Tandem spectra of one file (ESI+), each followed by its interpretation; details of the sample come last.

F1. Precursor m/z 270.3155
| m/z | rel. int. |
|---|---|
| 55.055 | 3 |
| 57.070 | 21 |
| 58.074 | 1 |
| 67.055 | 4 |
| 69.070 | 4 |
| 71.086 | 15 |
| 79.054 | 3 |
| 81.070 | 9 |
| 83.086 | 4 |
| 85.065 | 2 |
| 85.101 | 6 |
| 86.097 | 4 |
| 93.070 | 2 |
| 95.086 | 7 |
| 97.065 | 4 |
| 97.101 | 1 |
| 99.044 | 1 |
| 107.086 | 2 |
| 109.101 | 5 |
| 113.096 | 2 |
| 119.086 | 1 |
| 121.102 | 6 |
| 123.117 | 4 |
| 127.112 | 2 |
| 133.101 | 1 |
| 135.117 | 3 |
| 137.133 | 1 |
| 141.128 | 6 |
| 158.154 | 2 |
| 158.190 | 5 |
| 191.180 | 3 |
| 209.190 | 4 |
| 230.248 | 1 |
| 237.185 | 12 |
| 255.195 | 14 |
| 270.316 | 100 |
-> Tentative composition C18H40N+. Possibly formed in the source. RT 307 s.

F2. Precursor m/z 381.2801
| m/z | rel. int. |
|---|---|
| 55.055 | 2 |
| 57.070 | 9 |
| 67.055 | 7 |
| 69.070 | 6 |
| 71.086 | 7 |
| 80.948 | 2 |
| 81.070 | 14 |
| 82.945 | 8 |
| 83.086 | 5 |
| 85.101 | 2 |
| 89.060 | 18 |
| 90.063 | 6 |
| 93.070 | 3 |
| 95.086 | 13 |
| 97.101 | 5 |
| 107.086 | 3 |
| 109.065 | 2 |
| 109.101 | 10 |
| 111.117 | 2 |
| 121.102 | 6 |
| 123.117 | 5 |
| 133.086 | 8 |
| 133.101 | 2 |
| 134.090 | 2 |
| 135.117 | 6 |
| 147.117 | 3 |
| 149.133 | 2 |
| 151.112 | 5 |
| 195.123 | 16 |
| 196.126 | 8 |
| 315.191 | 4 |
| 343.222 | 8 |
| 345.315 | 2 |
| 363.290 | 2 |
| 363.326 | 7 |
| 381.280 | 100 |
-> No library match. No confident formula. Fragments with one fitting formula: 151.112 C10H15O+, 149.133 C11H17+, 147.117 C11H15+, 135.117 C10H15+, 133.101 C10H13+, 133.086 C6H13O3+, 123.117 C9H15+, 121.102 C9H13+, 111.117 C8H15+, 109.101 C8H13+, 109.065 C7H9O+, 107.086 C8H11+, 97.101 C7H13+, 95.086 C7H11+, 93.070 C7H9+, 89.060 C4H9O2+, 85.101 C6H13+, 83.086 C6H11+, 81.070 C6H9+, 71.086 C5H11+, 69.070 C5H9+, 67.055 C5H7+, 57.070 C4H9+, 55.055 C4H7+. RT 326 s.

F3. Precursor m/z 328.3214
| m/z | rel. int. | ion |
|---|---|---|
| 55.055 | 14 | C4H7+ |
| 57.034 | 10 | C3H5O+ |
| 57.070 | 48 | C4H9+ |
| 67.055 | 30 | C5H7+ |
| 69.070 | 62 | C5H9+ |
| 71.086 | 27 | C5H11+ |
| 76.040 | 20 | C2H6NO2+ |
| 79.054 | 11 | C6H7+ |
| 81.070 | 65 | C6H9+ |
| 83.086 | 68 | C6H11+ |
| 85.065 | 21 | C5H9O+ |
| 85.101 | 38 | C6H13+ |
| 86.060 | 35 | C4H8NO+ |
| 91.054 | 10 | C7H7+ |
| 93.070 | 27 | C7H9+ |
| 95.049 | 27 | C6H7O+ |
| 95.086 | 100 | C7H11+ |
| 97.101 | 38 | C7H13+ |
| 107.086 | 34 | C8H11+ |
| 109.101 | 63 | C8H13+ |
| 111.117 | 13 | C8H15+ |
| 119.086 | 10 | C9H11+ |
| 121.101 | 26 | C9H13+ |
| 123.117 | 33 | C9H15+ |
| 127.112 | 12 | C8H15O+ |
| 135.117 | 27 | C10H15+ |
| 137.133 | 11 | C10H17+ |
| 149.133 | 11 | C11H17+ |
| 151.148 | 24 | C11H19+ |
| 162.128 | 39 |  |
| 175.016 | 27 |  |
| 279.232 | 27 |  |
| 293.248 | 36 |  |
| 311.258 | 20 |  |
| 311.314 | 26 |  |
| 328.322 | 88 | precursor |
-> Tentative composition C20H42NO2+. RT 333 s.

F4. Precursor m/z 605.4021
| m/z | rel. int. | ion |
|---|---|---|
| 55.055 | 8 | C4H7+ |
| 57.070 | 14 | C4H9+ |
| 67.055 | 8 | C5H7+ |
| 69.034 | 20 | C4H5O+ |
| 69.070 | 7 | C5H9+ |
| 71.086 | 4 | C5H11+ |
| 81.034 | 8 | C5H5O+ |
| 81.070 | 9 | C6H9+ |
| 83.049 | 17 | C5H7O+ |
| 83.086 | 8 | C6H11+ |
| 85.101 | 5 | C6H13+ |
| 95.086 | 24 | C7H11+ |
| 97.101 | 24 | C7H13+ |
| 98.105 | 4 |  |
| 107.086 | 14 | C8H11+ |
| 109.101 | 8 | C8H13+ |
| 111.044 | 66 | C6H7O2+ |
| 112.048 | 16 |  |
| 119.920 | 4 |  |
| 125.097 | 35 | C8H13O+ |
| 129.055 | 20 | C6H9O3+ |
| 130.058 | 5 |  |
| 135.081 | 7 | C9H11O+ |
| 152.973 | 4 |  |
| 191.798 | 4 |  |
| 200.123 | 4 |  |
| 203.128 | 15 | C10H19O4+ |
| 204.132 | 6 |  |
| 228.846 | 4 |  |
| 300.152 | 5 |  |
| 362.293 | 4 |  |
| 372.955 | 4 |  |
| 386.299 | 8 |  |
| 390.164 | 5 |  |
| 517.440 | 4 |  |
| 605.402 | 100 | precursor |
-> Ion C33H58NaO8+, likely [M+Na]+ of C33H58O8; structure open. Another ion of the same compound would help confirm this. RT 351 s.

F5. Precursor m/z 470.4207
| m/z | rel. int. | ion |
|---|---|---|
| 57.070 | 8 | C4H9+ |
| 69.070 | 3 |  |
| 71.086 | 6 | C5H11+ |
| 81.070 | 6 | C6H9+ |
| 83.086 | 4 | C6H11+ |
| 95.085 | 5 | C7H11+ |
| 97.101 | 3 |  |
| 109.101 | 4 | C8H13+ |
| 121.102 | 3 |  |
| 125.060 | 11 | C7H9O2+ |
| 135.044 | 6 | C8H7O2+ |
| 153.055 | 63 | C8H9O3+ |
| 171.065 | 100 | C8H11O4+ |
| 283.190 | 6 |  |
| 417.373 | 3 |  |
| 435.383 | 6 | C28H51O3+ loss of H2O + NH3 |
| 436.386 | 3 |  |
-> Tentative composition C28H56NO4+. RT 354 s.

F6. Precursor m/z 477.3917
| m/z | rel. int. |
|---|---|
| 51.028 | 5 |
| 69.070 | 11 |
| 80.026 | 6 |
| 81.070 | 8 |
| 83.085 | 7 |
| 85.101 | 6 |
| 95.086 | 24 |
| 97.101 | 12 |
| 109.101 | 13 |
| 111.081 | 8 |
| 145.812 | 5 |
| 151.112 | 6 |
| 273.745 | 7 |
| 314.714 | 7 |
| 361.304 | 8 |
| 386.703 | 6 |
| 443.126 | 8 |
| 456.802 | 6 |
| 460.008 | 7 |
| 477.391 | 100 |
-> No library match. Formula candidates: C28H54NaO4+ 0.10. Fragments with one fitting formula: 151.112 C10H15O+, 111.081 C7H11O+, 109.101 C8H13+, 97.101 C7H13+, 95.086 C7H11+, 85.101 C6H13+, 83.085 C6H11+, 81.070 C6H9+, 69.070 C5H9+. RT 363 s.

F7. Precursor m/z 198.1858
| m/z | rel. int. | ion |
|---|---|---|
| 54.995 | 2 |  |
| 74.097 | 100 | C4H12N+ |
| 83.086 | 3 |  |
| 90.977 | 3 |  |
| 100.076 | 29 | C5H10NO+ loss of C7H14 |
| 107.050 | 2 |  |
| 117.103 | 3 |  |
| 126.997 | 2 |  |
| 158.154 | 24 | C9H20NO+ loss of C3H4 |
| 159.157 | 4 |  |
| 182.049 | 3 |  |
-> Ion C12H24NO+, likely [M+H]+ of C12H23NO; structure open. RT 379 s.

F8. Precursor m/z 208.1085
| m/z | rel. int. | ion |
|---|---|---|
| 51.896 | 5 |  |
| 59.061 | 9 | C2H7N2+ |
| 61.893 | 6 |  |
| 109.076 | 9 | C6H9N2+ loss of C4H5NO2 |
| 117.960 | 30 |  |
| 124.088 | 11 | C6H10N3+ loss of C4H4O2 |
| 125.071 | 11 | C6H9N2O+ loss of C4H5NO |
| 125.083 | 27 |  |
| 135.970 | 9 |  |
| 148.087 | 10 | C8H10N3+ loss of C2H4O2 |
| 149.071 | 85 | C8H9N2O+ loss of C2H5NO |
| 149.108 | 30 | C9H13N2+ loss of CHNO2 |
| 150.066 | 61 | C7H8N3O+ loss of C3H6O |
| 150.103 | 100 | C8H12N3+ loss of C2H2O2 |
| 164.118 | 8 | C9H14N3+ loss of CO2 |
| 166.098 | 52 | C8H12N3O+ loss of C2H2O |
| 166.109 | 14 |  |
| 166.117 | 9 |  |
| 167.082 | 37 | C8H11N2O2+ loss of C2H3N |
| 167.093 | 81 |  |
| 180.113 | 7 | C9H14N3O+ loss of CO |
| 181.159 | 6 |  |
| 190.099 | 8 | C10H12N3O+ loss of H2O |
| 191.094 | 11 |  |
| 191.130 | 10 |  |
| 192.078 | 9 | C9H10N3O2+ loss of CH4 |
| 192.113 | 8 |  |
| 208.108 | 59 | precursor |
-> Tentative composition C10H14N3O2+. This scan alone may not settle the call. RT 404 s.

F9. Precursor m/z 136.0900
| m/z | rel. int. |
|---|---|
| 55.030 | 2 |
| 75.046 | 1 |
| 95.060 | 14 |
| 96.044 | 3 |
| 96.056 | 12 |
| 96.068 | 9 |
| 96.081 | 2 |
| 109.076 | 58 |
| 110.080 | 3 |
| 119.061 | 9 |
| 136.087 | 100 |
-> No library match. No confident formula. RT 406 s.

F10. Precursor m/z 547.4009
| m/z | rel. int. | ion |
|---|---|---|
| 57.070 | 34 | C4H9+ |
| 71.086 | 53 | C5H11+ |
| 72.089 | 4 |  |
| 113.133 | 13 | C8H17+ |
| 193.014 | 100 | C9H5O5+ |
| 194.017 | 9 |  |
| 305.138 | 90 | C17H21O5+ |
| 306.142 | 18 |  |
| 323.149 | 6 | C17H23O6+ |
-> Ion C33H55O6+, likely [M+H]+ of C33H54O6; structure open. RT 422 s.
Structure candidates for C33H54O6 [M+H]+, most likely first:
- Tris(2-ethylhexyl)trimellitate, CCCCC(CC)COC(=O)c1ccc(C(=O)OCC(CC)CCCC)c(C(=O)OCC(CC)CCCC)c1: 0.30
- tris(6-methylheptyl) benzene-1,2,4-tricarboxylate, CC(C)CCCCCOC(=O)c1ccc(C(=O)OCCCCCC(C)C)c(C(=O)OCCCCCC(C)C)c1: 0.12
- trioctyl benzene-1,2,4-tricarboxylate, CCCCCCCCOC(=O)c1ccc(C(=O)OCCCCCCCC)c(C(=O)OCCCCCCCC)c1: 0.11
- tris(2-ethylhexyl) benzene-1,2,3-tricarboxylate, CCCCC(CC)COC(=O)c1cccc(C(=O)OCC(CC)CCCC)c1C(=O)OCC(CC)CCCC: 0.04
- tris(6-methylheptyl) benzene-1,2,3-tricarboxylate, CC(C)CCCCCOC(=O)c1cccc(C(=O)OCCCCCC(C)C)c1C(=O)OCCCCCC(C)C: 0.04
- not listed: 0.39

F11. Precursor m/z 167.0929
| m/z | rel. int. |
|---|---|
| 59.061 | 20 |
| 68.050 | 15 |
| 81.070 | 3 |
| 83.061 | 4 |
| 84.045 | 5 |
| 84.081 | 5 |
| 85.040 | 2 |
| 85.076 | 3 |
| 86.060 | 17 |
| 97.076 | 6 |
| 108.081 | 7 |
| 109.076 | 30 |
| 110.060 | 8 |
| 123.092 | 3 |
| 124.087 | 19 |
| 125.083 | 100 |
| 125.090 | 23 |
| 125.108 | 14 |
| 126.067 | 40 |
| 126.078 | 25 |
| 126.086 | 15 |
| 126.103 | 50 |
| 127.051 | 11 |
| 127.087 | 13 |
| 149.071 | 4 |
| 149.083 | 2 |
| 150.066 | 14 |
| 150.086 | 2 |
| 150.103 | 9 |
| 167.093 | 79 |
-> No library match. No confident formula. Neutral losses: NH3 to 150.066, C2H2O to 125.083, HNCO to 124.087. Fragments with one fitting formula: 126.067 C5H8N3O+, 125.083 C5H9N4+, 124.087 C6H10N3+, 110.060 C6H8NO+, 109.076 C6H9N2+, 108.081 C7H10N+, 97.076 C5H9N2+, 86.060 C4H8NO+, 84.045 C4H6NO+, 68.050 C4H6N+, 59.061 C2H7N2+. RT 430 s.

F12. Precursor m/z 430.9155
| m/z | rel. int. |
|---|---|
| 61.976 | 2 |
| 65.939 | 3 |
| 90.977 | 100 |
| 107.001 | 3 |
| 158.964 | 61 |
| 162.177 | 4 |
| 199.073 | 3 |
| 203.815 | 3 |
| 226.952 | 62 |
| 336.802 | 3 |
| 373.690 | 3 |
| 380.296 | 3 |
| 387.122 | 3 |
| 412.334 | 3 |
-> Probably not a sample metabolite as such: salt cluster ion, C6H6O12Na7+. RT 441 s.

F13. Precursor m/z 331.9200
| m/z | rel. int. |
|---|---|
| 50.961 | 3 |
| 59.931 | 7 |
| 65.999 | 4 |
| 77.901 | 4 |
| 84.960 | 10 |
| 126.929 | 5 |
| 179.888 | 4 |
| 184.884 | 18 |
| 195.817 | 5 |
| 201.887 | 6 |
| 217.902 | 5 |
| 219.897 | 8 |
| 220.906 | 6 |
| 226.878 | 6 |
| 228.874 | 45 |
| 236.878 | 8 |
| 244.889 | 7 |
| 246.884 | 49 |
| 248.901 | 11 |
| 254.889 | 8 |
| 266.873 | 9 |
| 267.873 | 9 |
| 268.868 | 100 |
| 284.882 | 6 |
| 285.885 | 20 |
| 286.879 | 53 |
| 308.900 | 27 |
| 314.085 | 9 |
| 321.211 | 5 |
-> Likely inorganic or metal-containing ion. RT 475 s.

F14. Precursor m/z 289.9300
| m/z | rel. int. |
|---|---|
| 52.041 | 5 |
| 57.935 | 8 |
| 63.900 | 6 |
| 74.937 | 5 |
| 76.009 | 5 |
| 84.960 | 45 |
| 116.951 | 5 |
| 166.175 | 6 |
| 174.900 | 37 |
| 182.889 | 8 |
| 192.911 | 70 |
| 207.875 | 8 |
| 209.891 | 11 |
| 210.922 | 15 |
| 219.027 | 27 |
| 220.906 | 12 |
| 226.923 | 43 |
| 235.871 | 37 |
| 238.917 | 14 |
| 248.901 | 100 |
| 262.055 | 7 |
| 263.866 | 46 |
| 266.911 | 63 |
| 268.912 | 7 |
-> Likely inorganic or metal-containing ion. RT 479 s.

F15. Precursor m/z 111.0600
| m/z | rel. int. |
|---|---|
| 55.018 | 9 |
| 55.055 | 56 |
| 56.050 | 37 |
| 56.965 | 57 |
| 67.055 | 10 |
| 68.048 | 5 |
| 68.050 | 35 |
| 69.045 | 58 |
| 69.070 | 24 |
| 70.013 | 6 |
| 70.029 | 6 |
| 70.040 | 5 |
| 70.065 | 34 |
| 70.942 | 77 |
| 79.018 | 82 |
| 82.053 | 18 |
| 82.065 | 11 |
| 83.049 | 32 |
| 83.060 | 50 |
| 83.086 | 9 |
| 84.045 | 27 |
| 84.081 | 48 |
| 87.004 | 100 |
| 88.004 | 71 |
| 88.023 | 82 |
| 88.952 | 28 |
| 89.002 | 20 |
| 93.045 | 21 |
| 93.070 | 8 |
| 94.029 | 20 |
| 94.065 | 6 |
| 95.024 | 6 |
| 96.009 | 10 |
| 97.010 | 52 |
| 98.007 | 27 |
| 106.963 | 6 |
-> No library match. No confident formula. RT 509 s.

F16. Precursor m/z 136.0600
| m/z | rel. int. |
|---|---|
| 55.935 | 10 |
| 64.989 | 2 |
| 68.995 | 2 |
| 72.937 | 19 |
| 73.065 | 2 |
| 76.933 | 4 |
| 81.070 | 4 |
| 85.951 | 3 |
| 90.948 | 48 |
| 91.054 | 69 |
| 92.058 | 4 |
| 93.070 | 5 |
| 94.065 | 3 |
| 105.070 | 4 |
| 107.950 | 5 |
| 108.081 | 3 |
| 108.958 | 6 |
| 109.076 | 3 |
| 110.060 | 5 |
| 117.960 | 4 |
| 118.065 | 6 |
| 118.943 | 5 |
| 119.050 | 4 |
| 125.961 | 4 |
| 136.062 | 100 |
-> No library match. No confident formula. RT 510 s.

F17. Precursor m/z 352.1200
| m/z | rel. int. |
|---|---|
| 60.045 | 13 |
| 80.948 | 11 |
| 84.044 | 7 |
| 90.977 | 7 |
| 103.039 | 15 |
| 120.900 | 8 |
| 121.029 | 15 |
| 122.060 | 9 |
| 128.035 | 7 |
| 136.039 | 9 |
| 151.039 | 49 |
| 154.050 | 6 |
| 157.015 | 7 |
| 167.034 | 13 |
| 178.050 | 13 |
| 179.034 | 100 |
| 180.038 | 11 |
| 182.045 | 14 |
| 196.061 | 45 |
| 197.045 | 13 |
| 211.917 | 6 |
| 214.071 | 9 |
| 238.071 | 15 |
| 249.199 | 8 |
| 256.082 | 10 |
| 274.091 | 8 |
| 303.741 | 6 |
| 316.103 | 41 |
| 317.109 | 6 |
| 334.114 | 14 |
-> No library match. No confident formula. Fragments with one fitting formula: 154.050 C7H8NO3+, 128.035 C5H6NO3+, 122.060 C7H8NO+, 103.039 C4H7O3+, 84.044 C4H6NO+, 60.045 C2H6NO+. RT 516 s.

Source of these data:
Organism or sample type: Mus musculus
Acquired on: Q Exactive
Study design: Plasma from mice raised for 10 weeks under normal oxygen, intermittent hypoxia or intermittent hypercapnia, as a model of obstructive sleep apnea.
Sample metadata: time: 10 weeks; material: blood plasma
Study: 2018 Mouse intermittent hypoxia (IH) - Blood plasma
Keywords: intermittent hypoxia, Blood plasma
